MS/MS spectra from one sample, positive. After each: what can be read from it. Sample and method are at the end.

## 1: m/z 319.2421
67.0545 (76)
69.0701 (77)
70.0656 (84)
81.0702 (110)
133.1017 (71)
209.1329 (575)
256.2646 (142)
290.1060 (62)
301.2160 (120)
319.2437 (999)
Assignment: By mass alone: 133.1017 C10H13+, 81.0702 C6H9+, 70.0656 C4H8N+, 69.0701 C5H9+, 67.0545 C5H7+. Eluted at 300 s.

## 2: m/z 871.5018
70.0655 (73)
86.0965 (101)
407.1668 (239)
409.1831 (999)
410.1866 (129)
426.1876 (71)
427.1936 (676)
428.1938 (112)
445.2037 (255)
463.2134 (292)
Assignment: By mass alone: 86.0965 C5H12N+, 70.0655 C4H8N+. Eluted at 297 s.

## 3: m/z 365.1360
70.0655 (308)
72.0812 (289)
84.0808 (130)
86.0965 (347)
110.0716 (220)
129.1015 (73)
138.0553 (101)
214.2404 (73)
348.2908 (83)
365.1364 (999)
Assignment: Ranked ion formulas (unconfirmed): C18H17N6O3+ (score 0.16, explains 74%). By mass alone: 138.0553 C7H8NO2+, 110.0716 C5H8N3+, 86.0965 C5H12N+, 84.0808 C5H10N+, 72.0812 C4H10N+, 70.0655 C4H8N+. Eluted at 276 s.

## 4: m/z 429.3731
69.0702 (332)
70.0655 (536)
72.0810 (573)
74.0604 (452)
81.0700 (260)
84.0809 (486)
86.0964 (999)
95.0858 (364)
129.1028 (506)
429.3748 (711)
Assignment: By mass alone: 95.0858 C7H11+, 86.0964 C5H12N+, 84.0809 C5H10N+, 81.0700 C6H9+, 74.0604 C3H8NO+, 72.0810 C4H10N+, 70.0655 C4H8N+, 69.0702 C5H9+. Eluted at 285 s.

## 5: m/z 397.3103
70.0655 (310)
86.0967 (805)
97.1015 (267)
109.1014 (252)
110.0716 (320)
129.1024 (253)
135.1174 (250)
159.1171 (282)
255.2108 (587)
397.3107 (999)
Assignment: By mass alone: 159.1171 C12H15+, 135.1174 C10H15+, 110.0716 C5H8N3+, 109.1014 C8H13+, 97.1015 C7H13+, 86.0967 C5H12N+, 70.0655 C4H8N+. Eluted at 307 s.

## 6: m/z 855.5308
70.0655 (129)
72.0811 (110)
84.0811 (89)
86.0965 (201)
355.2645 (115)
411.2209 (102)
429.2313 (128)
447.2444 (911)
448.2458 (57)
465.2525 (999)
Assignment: By mass alone: 86.0965 C5H12N+, 84.0811 C5H10N+, 72.0811 C4H10N+, 70.0655 C4H8N+. Eluted at 298 s.

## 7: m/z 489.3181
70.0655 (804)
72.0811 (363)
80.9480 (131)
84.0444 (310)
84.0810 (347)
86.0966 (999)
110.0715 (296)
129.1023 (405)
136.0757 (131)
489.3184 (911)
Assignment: Ranked ion formulas (unconfirmed): C25H41N6O4+ (score 0.15, explains 80%). By mass alone: 136.0757 C8H10NO+, 110.0715 C5H8N3+, 86.0966 C5H12N+, 84.0810 C5H10N+, 84.0444 C4H6NO+, 72.0811 C4H10N+, 70.0655 C4H8N+. Eluted at 302 s.

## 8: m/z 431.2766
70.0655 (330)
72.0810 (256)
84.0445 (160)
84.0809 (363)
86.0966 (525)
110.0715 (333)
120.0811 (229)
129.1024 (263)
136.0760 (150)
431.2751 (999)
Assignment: Ranked ion formulas (unconfirmed): C22H35N6O3+ (score 0.22, explains 91%). By mass alone: 136.0760 C8H10NO+, 120.0811 C8H10N+, 110.0715 C5H8N3+, 86.0966 C5H12N+, 84.0809 C5H10N+, 84.0445 C4H6NO+, 72.0810 C4H10N+, 70.0655 C4H8N+. Eluted at 275 s.

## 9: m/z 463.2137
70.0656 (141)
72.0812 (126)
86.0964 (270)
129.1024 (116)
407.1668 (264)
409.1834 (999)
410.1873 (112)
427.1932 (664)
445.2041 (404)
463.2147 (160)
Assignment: Losses from the precursor: H2O to 445.2041, 2 H2O to 427.1932, 3 H2O to 409.1834. By mass alone: 86.0964 C5H12N+, 72.0812 C4H10N+, 70.0656 C4H8N+. Eluted at 299 s.

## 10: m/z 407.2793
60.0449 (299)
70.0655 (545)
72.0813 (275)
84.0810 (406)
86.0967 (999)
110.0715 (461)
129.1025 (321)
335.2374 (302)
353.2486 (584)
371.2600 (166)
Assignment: Losses from the precursor: 3 H2O to 353.2486. By mass alone: 110.0715 C5H8N3+, 86.0967 C5H12N+, 84.0810 C5H10N+, 72.0813 C4H10N+, 70.0655 C4H8N+, 60.0449 C2H6NO+. Eluted at 287 s.

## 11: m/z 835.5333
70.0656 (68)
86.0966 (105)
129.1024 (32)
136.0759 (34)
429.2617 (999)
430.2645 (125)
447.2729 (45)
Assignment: By mass alone: 86.0966 C5H12N+, 70.0656 C4H8N+. Eluted at 277 s.

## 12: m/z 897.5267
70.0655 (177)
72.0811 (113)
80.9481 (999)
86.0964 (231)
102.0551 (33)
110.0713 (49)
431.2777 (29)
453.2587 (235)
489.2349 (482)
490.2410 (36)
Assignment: By mass alone: 86.0964 C5H12N+, 72.0811 C4H10N+, 70.0655 C4H8N+. Eluted at 298 s.

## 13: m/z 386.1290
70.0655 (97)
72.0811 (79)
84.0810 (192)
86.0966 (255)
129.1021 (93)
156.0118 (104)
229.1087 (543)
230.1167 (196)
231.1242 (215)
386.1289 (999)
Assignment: Likely formula C18H19N5O3S ([M+H]+, ion C18H20N5O3S+). Eluted at 309 s.
Peak formulas, by exact mass: 386.1289 C18H20N5O3S+ precursor; 231.1242 C12H15N4O+; 230.1167 C12H14N4O+•; 229.1087 C12H13N4O+; 156.0118 C6H6NO2S+; 86.0966 C5H12N+; 84.0810 C5H10N+; 72.0811 C4H10N+; 70.0655 C4H8N+
Candidates for C18H19N5O3S [M+H]+, with the chance of each: Nc1ccc(S(=O)(=O)Nc2nc3ccccc3nc2N2CCOCC2)cc1 29%; none of these 71%

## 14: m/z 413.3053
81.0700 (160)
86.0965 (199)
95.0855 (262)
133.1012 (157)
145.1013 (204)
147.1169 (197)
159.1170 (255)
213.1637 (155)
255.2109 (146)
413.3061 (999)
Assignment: By mass alone: 159.1170 C12H15+, 147.1169 C11H15+, 145.1013 C11H13+, 133.1012 C10H13+, 95.0855 C7H11+, 86.0965 C5H12N+, 81.0700 C6H9+. Eluted at 302 s.

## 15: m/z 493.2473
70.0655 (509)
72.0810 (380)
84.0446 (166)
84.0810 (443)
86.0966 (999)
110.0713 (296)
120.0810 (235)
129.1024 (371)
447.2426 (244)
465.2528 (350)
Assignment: Ranked ion formulas (unconfirmed): C24H37N4O5S+ (score 0.43, explains 92%). Losses from the precursor: CO to 465.2528, CH2O2 to 447.2426. By mass alone: 120.0810 C8H10N+, 110.0713 C5H8N3+, 86.0966 C5H12N+, 84.0810 C5H10N+, 84.0446 C4H6NO+, 72.0810 C4H10N+, 70.0655 C4H8N+. Eluted at 282 s.

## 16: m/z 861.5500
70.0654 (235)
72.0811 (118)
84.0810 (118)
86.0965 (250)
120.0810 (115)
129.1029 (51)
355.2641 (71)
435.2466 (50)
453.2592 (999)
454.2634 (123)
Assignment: By mass alone: 120.0810 C8H10N+, 86.0965 C5H12N+, 84.0810 C5H10N+, 72.0811 C4H10N+, 70.0654 C4H8N+. Eluted at 298 s.

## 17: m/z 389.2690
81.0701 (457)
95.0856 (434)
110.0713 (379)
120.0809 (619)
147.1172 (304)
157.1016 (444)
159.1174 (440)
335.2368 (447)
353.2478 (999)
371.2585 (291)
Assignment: Losses from the precursor: H2O to 371.2585, 2 H2O to 353.2478, 3 H2O to 335.2368. By mass alone: 159.1174 C12H15+, 157.1016 C12H13+, 147.1172 C11H15+, 120.0809 C8H10N+, 110.0713 C5H8N3+, 95.0856 C7H11+, 81.0701 C6H9+. Eluted at 294 s.

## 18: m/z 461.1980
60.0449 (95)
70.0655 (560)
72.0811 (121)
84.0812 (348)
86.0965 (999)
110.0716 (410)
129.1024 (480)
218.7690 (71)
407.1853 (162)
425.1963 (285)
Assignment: By mass alone: 110.0716 C5H8N3+, 86.0965 C5H12N+, 84.0812 C5H10N+, 72.0811 C4H10N+, 70.0655 C4H8N+, 60.0449 C2H6NO+. Eluted at 295 s.

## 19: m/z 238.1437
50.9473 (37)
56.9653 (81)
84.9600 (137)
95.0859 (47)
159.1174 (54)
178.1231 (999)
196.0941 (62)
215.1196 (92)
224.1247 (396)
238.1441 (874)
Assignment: Likely formula C13H19NO3 ([M+H]+, ion C13H20NO3+). This scan alone may not settle the call. Eluted at 279 s.
Peak formulas, by exact mass: 238.1441 C13H20NO3+ precursor; 178.1231 C11H16NO+; 159.1174 C12H15+; 95.0859 C7H11+

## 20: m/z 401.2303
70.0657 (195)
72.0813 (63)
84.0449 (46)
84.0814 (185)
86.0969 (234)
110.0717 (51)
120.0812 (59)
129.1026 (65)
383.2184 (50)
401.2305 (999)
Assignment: Ranked ion formulas (unconfirmed): C20H29N6O3+ (score 0.31, explains 100%). By mass alone: 120.0812 C8H10N+, 110.0717 C5H8N3+, 86.0969 C5H12N+, 84.0814 C5H10N+, 84.0449 C4H6NO+, 72.0813 C4H10N+, 70.0657 C4H8N+. Eluted at 293 s.

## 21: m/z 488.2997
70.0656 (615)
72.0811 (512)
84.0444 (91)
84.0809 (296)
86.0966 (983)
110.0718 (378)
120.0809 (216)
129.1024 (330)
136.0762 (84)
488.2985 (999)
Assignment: [M+Na]+ of C26H43NO6; a weak lead is glycocholic acid, CC(CCC(=O)NCC(=O)O)C1CCC2C3C(O)CC4CC(O)CCC4(C)C3CC(O)C12C or something close to it. Likely class: Steroids and steroid derivatives. This scan alone may not settle the call. Eluted at 270 s.
Peak formulas, by exact mass: 488.2985 C26H43NNaO6+ precursor; 136.0762 C8H10NO+; 120.0809 C8H10N+; 86.0966 C5H12N+; 84.0809 C5H10N+; 84.0444 C4H6NO+; 72.0811 C4H10N+; 70.0656 C4H8N+
Candidates for C26H43NO6 [M+Na]+, with the chance of each: CC(CCC(=O)NCC(=O)O)C1CCC2C3CC(O)C4CC(O)CCC4(C)C3CC(O)C12C 10%; glycocholic acid, CC(CCC(=O)NCC(=O)O)C1CCC2C3C(O)CC4CC(O)CCC4(C)C3CC(O)C12C 7%; glycohyocholic acid, CC(CCC(=O)NCC(=O)O)C1CCC2C3C(O)C(O)C4CC(O)CCC4(C)C3CCC12C 6%; CC(CCC(=O)NCC(=O)O)C1CCC2C3(O)CCC4CC(O)CCC4(C)C3CC(O)C12C 5%; none of these 72%

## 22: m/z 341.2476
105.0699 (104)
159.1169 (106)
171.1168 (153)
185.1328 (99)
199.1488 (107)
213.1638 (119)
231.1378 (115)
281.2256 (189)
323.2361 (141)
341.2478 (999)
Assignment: By mass alone: 171.1168 C13H15+, 159.1169 C12H15+, 105.0699 C8H9+. Eluted at 274 s.

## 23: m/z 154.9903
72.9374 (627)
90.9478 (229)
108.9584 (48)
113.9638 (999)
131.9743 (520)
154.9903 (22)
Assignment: Reads as inorganic or metal-containing ion. Eluted at 285 s.

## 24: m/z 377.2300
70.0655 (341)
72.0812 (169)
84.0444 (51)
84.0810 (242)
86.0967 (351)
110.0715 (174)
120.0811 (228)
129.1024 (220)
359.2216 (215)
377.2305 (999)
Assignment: By mass alone: 120.0811 C8H10N+, 110.0715 C5H8N3+, 86.0967 C5H12N+, 84.0810 C5H10N+, 84.0444 C4H6NO+, 72.0812 C4H10N+, 70.0655 C4H8N+. Eluted at 267 s.

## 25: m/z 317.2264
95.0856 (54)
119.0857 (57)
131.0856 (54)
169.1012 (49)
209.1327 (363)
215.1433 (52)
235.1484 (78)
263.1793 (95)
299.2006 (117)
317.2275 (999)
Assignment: Ion formula probably C24H29+. Eluted at 276 s.
Peak formulas, by exact mass: 317.2275 C24H29+ precursor; 263.1793 C20H23+; 235.1484 C18H19+; 209.1327 C16H17+; 169.1012 C13H13+; 131.0856 C10H11+; 119.0857 C9H11+; 95.0856 C7H11+

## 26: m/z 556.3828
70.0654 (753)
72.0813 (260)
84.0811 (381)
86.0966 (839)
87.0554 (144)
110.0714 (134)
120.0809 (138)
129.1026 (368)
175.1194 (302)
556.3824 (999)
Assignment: Ion formula probably C26H50N7O6+. This scan alone may not settle the call. Eluted at 307 s.
Peak formulas, by exact mass: 556.3824 C26H50N7O6+ precursor; 175.1194 C6H15N4O2+; 120.0809 C8H10N+; 110.0714 C5H8N3+; 87.0554 C3H7N2O+; 86.0966 C5H12N+; 84.0811 C5H10N+; 72.0813 C4H10N+; 70.0654 C4H8N+

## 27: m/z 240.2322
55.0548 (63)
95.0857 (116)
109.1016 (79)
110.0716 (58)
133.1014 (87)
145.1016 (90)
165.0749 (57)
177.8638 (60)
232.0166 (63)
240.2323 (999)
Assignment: Ion formula probably C15H30NO+. Eluted at 295 s.

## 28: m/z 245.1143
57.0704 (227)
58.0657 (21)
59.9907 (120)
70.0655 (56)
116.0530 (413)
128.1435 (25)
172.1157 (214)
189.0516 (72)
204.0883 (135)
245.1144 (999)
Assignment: Ion formula probably C11H21N2S2+. Eluted at 304 s.
Peak formulas, by exact mass: 245.1144 C11H21N2S2+ precursor; 204.0883 C9H18NS2+; 189.0516 C7H13N2S2+; 172.1157 C9H18NS+; 128.1435 C8H18N+; 116.0530 C5H10NS+; 70.0655 C4H8N+; 59.9907 CH2NS+; 58.0657 C3H8N+; 57.0704 C4H9+

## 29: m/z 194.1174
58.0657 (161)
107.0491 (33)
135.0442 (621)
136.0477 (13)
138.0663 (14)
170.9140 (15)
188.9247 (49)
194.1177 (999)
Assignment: Tentatively (4-carboxyphenyl)methyl-trimethylazanium, C[N+](C)(C)Cc1ccc(C(=O)O)cc1 (C11H16NO2, [M]+). Eluted at 284 s.
Peak formulas, by exact mass: 194.1177 C11H16NO2+ precursor; 135.0442 C8H7O2+; 107.0491 C7H7O+; 58.0657 C3H8N+
Candidates for C11H16NO2 [M]+, with the chance of each: (4-carboxyphenyl)methyl-trimethylazanium, C[N+](C)(C)Cc1ccc(C(=O)O)cc1 57%; (3-carboxyphenyl)methyl-trimethylazanium, C[N+](C)(C)Cc1cccc(C(=O)O)c1 6%; none of these 37%

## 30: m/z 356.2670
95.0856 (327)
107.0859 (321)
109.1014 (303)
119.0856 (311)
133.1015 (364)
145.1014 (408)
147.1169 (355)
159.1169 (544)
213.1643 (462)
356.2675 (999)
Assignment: Ion formula probably C24H35O2+. Likely class: Steroids and steroid derivatives. What was isolated is the M+1 isotope of that ion. Eluted at 294 s.

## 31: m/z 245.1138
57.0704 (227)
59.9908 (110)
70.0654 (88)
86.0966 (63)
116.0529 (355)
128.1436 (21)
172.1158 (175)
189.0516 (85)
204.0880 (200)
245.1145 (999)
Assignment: Ion formula probably C11H21N2S2+. Eluted at 267 s.
Peak formulas, by exact mass: 245.1145 C11H21N2S2+ precursor; 204.0880 C9H18NS2+; 189.0516 C7H13N2S2+; 172.1158 C9H18NS+; 128.1436 C8H18N+; 116.0529 C5H10NS+; 86.0966 C5H12N+; 70.0654 C4H8N+; 59.9908 CH2NS+; 57.0704 C4H9+

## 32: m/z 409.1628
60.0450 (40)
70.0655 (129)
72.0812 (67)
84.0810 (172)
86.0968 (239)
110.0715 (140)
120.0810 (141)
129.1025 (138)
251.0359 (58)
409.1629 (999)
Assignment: By mass alone: 120.0810 C8H10N+, 110.0715 C5H8N3+, 86.0968 C5H12N+, 84.0810 C5H10N+, 72.0812 C4H10N+, 70.0655 C4H8N+, 60.0450 C2H6NO+. Eluted at 305 s.

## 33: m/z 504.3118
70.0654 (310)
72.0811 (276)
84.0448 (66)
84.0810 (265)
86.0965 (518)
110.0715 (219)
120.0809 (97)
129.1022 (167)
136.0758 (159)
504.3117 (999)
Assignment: Likely formula C27H47NO4S ([M+Na]+, ion C27H47NNaO4S+). Likely class: Steroids and steroid derivatives. Another ion of the same compound would help confirm this. Eluted at 308 s.
Peak formulas, by exact mass: 504.3117 C27H47NNaO4S+ precursor; 136.0758 C8H10NO+; 120.0809 C8H10N+; 86.0965 C5H12N+; 84.0810 C5H10N+; 84.0448 C4H6NO+; 72.0811 C4H10N+; 70.0654 C4H8N+

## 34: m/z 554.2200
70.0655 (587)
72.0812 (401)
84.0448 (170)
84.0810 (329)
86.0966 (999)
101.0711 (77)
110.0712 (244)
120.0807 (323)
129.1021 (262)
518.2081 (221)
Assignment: By mass alone: 120.0807 C8H10N+, 110.0712 C5H8N3+, 101.0711 C4H9N2O+, 86.0966 C5H12N+, 84.0810 C5H10N+, 84.0448 C4H6NO+, 72.0812 C4H10N+, 70.0655 C4H8N+. Eluted at 276 s.

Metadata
Sample origin: Mus musculus
Acquired on: Q Exactive
Method: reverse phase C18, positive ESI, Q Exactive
Extract: methanol-water (1:1)
Project: ABX 3D Mouse Plates 1-16
